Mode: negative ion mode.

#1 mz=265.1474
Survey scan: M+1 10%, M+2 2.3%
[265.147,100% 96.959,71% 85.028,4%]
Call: Tentative composition C12H25O4S-. This scan alone may not settle the call. Retention 1.6 min. Collision energy 35.

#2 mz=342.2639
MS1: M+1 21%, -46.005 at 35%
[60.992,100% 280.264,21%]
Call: Ion formula C19H36NO4-; adduct and structure open. Another ion of the same compound would help confirm this. Retention 1.7 min. Collision energy 35.

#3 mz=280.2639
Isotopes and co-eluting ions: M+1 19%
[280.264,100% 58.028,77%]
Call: Ion formula C18H34NO-; adduct and structure open. Retention 1.8 min. Collision energy 35.

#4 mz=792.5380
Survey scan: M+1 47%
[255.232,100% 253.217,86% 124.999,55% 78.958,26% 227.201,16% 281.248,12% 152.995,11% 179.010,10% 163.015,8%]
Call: [M-H]- of C41H80NO11P; a weak lead is CCCCCCCCCCCCCCCC(=O)OCC(COP(=O)(O)OCCNC(=O)OCCOC)OC(=O)CCCCCCCCCCCCCCC or something close to it. Retention 1.9 min. Collision energy 35.
Chance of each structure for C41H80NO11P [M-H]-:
CCCCCCCCCCCCCCCC(=O)OCC(COP(=O)(O)OCCNC(=O)OCCOC)OC(=O)CCCCCCCCCCCCCCC, p=51%
something else, p=49%
Fragment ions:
227.201 C14H27O2-
253.217 C16H29O2-
255.232 C16H31O2-
281.248 C18H33O2-

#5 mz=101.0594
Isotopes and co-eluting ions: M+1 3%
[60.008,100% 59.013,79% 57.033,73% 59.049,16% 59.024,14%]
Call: Precursor loses C2H2O to 59.049, C3H6 to 59.013. Retention 1.9 min. Collision energy 35.

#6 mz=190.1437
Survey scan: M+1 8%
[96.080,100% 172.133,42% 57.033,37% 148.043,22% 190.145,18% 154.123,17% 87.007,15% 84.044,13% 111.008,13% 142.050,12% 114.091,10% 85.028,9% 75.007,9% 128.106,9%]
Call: Ion formula C9H20NO3-; adduct and structure open. This scan alone may not settle the call. Retention 2.0 min. Collision energy 35.

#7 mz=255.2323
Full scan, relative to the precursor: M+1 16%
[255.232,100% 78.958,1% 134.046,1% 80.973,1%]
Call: Ion formula C16H31O2-; adduct and structure open. Retention 2.1 min. Collision energy 35.

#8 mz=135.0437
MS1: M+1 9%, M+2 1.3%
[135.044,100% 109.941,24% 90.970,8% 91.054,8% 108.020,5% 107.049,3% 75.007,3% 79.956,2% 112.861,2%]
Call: Precursor loses CO to 107.049, CO2 to 91.054. By mass alone: 108.020 C4H2N3O-. Retention 2.1 min. Collision energy 35.

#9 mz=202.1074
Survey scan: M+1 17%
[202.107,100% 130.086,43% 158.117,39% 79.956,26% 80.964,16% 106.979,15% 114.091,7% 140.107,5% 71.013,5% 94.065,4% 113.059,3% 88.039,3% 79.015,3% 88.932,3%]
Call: Tentative composition C9H16NO4-. This spectrum alone may not be enough to confirm it. Retention 2.1 min. Collision energy 35.

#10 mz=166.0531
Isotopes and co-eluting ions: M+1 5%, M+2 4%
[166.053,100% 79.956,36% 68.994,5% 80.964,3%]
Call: Reads as inorganic or metal-containing ion. This scan alone may not settle the call. Retention 2.1 min. Collision energy 35.

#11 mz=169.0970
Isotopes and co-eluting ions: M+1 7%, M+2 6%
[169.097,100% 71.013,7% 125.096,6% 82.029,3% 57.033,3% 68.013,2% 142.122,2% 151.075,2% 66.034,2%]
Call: Tentative composition C8H13N2O2-. This spectrum alone may not be enough to confirm it. Retention 2.2 min. Collision energy 35.

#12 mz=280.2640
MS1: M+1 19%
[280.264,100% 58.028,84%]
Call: Ion formula C18H34NO-; adduct and structure open. Retention 2.2 min. Collision energy 35.

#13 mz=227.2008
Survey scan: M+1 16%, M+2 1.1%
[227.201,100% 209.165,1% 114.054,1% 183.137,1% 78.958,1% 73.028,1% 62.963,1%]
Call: Tentative composition C14H27O2-. This scan alone may not settle the call. Retention 2.3 min. Collision energy 35.

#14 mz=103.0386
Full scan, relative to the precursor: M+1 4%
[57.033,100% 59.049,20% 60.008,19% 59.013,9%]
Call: Precursor loses CO2 to 59.049, CH2O2 to 57.033. Retention 2.4 min. Collision energy 35.

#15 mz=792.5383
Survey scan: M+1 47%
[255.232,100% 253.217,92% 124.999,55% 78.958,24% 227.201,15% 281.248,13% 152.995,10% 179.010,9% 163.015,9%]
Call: [M-H]- of C41H80NO11P; a weak lead is CCCCCCCCCCCCCCCC(=O)OCC(COP(=O)(O)OCCNC(=O)OCCOC)OC(=O)CCCCCCCCCCCCCCC or something close to it. Retention 2.4 min. Collision energy 35.
Chance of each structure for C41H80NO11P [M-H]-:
CCCCCCCCCCCCCCCC(=O)OCC(COP(=O)(O)OCCNC(=O)OCCOC)OC(=O)CCCCCCCCCCCCCCC, p=51%
something else, p=49%
Fragment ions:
227.201 C14H27O2-
253.217 C16H29O2-
255.232 C16H31O2-
281.248 C18H33O2-

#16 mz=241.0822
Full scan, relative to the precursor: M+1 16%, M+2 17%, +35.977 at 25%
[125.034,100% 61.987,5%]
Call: Likely Thymidine, Cc1cn(C2CC(O)C(CO)O2)c(=O)[nH]c1=O (C10H14N2O5, [M-H]-). Retention 2.5 min. Collision energy 35.

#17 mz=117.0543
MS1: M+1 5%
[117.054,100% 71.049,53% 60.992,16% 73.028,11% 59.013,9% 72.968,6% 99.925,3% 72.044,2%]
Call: Precursor loses CH2O2 to 71.049, C4H8 to 60.992. Retention 2.5 min. Collision energy 35.

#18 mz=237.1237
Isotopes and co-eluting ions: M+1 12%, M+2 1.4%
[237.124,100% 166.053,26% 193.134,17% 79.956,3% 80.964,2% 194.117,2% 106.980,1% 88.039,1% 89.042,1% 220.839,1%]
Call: Tentative composition C12H17N2O3-. This scan alone may not settle the call. Retention 2.5 min. Collision energy 35.

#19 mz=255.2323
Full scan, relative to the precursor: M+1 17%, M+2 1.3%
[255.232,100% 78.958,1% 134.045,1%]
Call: Ion C16H31O2-, likely [M-H]- of C16H32O2; structure open. Retention 2.5 min. Collision energy 35.

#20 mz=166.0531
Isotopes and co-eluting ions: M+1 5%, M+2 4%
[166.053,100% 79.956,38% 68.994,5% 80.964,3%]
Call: Reads as inorganic or metal-containing ion. This scan alone may not settle the call. Retention 2.6 min. Collision energy 35.

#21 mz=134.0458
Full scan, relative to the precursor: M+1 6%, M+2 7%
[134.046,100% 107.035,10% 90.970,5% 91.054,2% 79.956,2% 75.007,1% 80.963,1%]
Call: Ion formula C4H8NO4-; adduct and structure open. This scan alone may not settle the call. Retention 2.6 min. Collision energy 35.

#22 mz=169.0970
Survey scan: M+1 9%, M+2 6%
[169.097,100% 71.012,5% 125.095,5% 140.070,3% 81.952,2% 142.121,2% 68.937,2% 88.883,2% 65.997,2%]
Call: Tentative composition C8H13N2O2-. This spectrum alone may not be enough to confirm it. Retention 2.6 min. Collision energy 35.

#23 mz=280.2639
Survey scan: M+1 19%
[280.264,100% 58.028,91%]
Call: Ion formula C18H34NO-; adduct and structure open. Retention 2.7 min. Collision energy 35.

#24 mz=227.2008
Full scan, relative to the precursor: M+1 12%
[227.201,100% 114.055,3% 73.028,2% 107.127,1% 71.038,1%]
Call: Tentative composition C14H27O2-. Retention 2.7 min. Collision energy 35.

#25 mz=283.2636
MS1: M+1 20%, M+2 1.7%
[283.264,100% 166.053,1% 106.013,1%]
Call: Ion formula C18H35O2-; adduct and structure open. This scan alone may not settle the call. Retention 2.8 min. Collision energy 35.

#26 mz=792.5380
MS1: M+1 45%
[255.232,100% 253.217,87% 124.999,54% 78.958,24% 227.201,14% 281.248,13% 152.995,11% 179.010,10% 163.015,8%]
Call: [M-H]- of C41H80NO11P; a weak lead is CCCCCCCCCCCCCCCC(=O)OCC(COP(=O)(O)OCCNC(=O)OCCOC)OC(=O)CCCCCCCCCCCCCCC or something close to it. Retention 2.8 min. Collision energy 35.
Chance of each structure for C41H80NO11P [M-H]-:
CCCCCCCCCCCCCCCC(=O)OCC(COP(=O)(O)OCCNC(=O)OCCOC)OC(=O)CCCCCCCCCCCCCCC, p=51%
something else, p=49%
Fragment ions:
227.201 C14H27O2-
253.217 C16H29O2-
255.232 C16H31O2-
281.248 C18H33O2-

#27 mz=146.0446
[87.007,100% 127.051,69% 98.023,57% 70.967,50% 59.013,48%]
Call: Tentative composition C5H8NO4-. Possibly formed in the source. The spectrum may be mixed. Retention 2.8 min. Collision energy 35.

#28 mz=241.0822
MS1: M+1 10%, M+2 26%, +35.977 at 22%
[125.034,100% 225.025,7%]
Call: Ion C10H13N2O5-, likely [M-H]- of C10H14N2O5; structure open. Retention 2.9 min. Collision energy 35.

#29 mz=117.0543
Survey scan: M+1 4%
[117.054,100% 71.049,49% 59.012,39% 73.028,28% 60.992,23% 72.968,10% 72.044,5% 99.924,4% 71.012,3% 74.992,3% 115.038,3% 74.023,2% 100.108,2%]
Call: Precursor loses CH2O2 to 71.049, C4H8 to 60.992. Retention 2.9 min. Collision energy 35.

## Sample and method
Organism or sample type: Mus musculus
Instrument: Thermo Q Exactive Orbitrap
Treatment: 13C-glucose infusion of dam for 3 hours
Health: normal pregnancy (euglycemic)
Genotype: wild type dam
Time: embryonic day 15
Material: fetal brain
This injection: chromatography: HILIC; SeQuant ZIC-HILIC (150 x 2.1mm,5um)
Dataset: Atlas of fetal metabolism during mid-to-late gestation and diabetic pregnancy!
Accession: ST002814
